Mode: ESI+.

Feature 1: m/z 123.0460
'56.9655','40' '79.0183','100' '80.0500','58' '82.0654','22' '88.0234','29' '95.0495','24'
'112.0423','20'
By mass alone: 95.0495 C6H7O+, 79.0183 C5H3O+. Retention time: 477 s.

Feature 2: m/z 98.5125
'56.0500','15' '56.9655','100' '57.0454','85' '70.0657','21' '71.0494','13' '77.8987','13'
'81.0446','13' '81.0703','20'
Unknown. Retention time: 480 s.

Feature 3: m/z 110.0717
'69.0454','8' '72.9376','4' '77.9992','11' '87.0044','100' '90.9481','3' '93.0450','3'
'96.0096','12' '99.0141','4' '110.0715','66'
Likely formula C5H7N3 ([M+H]+, ion C5H8N3+). Some main peaks are unassigned, so the spectrum may be mixed. Retention time: 480 s.

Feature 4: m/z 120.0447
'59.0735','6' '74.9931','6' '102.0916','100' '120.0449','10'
Ion formula probably C7H6NO+. Retention time: 481 s.

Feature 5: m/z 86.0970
'57.0579','4' '58.0658','7'[C3H8N+ loss of C2H4] '69.0341','12' '69.0705','19'[C5H9+ loss of NH3] '86.0968','100'[C5H12N+ (precursor)]
Likely formula C5H11N ([M+H]+, ion C5H12N+). Confidence 0.90. Retention time: 482 s.
Ranked candidates for C5H11N [M+H]+: Piperidine, C1CCNCC1, p=0.40; 3-methylbutan-1-imine, CC(C)CC=N, p=0.10; 2-methylbutan-1-imine, CCC(C)C=N, p=0.04; other, p=0.46

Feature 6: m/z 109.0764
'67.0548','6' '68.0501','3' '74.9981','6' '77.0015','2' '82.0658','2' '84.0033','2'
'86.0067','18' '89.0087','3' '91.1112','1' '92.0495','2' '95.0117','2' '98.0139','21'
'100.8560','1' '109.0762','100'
Likely formula C6H8N2 ([M+H]+, ion C6H9N2+). Retention time: 482 s.

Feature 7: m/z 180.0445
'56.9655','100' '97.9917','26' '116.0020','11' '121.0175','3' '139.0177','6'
Reads as calcium adduct ion (CaC6H10N3O+). Confidence 0.90. Retention time: 484 s.

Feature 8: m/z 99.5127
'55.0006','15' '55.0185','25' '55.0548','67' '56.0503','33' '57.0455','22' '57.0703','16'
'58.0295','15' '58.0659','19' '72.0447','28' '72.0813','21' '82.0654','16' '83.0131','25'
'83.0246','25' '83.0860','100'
Not annotated. Retention time: 485 s.

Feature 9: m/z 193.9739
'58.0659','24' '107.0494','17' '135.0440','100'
Unknown. Retention time: 487 s.

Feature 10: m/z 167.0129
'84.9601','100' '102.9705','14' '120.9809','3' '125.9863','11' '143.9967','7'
Likely inorganic or metal-containing ion. Confidence 0.80. Retention time: 487 s.

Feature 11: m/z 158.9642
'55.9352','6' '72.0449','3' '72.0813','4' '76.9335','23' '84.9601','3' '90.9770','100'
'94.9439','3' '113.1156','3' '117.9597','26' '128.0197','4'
Likely inorganic or metal-containing ion. Confidence 0.80. Retention time: 488 s.

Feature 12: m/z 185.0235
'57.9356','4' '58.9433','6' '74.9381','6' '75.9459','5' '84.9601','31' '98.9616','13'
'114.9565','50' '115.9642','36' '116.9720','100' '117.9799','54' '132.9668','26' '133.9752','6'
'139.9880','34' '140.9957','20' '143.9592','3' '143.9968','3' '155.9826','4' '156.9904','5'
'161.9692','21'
Likely inorganic or metal-containing ion. Confidence 0.80. Retention time: 490 s.

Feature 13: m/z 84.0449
'50.9723','1' '56.0502','20'[C3H6N+ loss of CO] '84.0448','100'[C4H6NO+ (precursor)]
Composition C4H6NO+; not identified further. This scan alone may not settle the call. Confidence 0.98. Retention time: 490 s.

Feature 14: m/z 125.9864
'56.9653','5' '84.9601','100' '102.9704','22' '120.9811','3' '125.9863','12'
Reads as calcium adduct ion (CaC3H4NO2+). Confidence 0.65. Retention time: 490 s.

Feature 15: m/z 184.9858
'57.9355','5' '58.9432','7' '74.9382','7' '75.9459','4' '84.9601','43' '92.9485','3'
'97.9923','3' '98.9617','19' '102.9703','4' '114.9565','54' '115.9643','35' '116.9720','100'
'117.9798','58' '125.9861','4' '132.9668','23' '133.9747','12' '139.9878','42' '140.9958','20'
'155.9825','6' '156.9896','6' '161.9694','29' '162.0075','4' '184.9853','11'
Likely inorganic or metal-containing ion. Confidence 0.80. Retention time: 491 s.

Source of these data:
MS platform: Q Exactive Plus
Preparation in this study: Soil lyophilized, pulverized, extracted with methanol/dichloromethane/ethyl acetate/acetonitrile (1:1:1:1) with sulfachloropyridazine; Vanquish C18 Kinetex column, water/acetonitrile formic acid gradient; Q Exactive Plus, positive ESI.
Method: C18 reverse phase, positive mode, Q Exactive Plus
Run type: pooled QC
Project: Universtiy of Oklahoma USA soils 2019
Tags: soil, citizen science
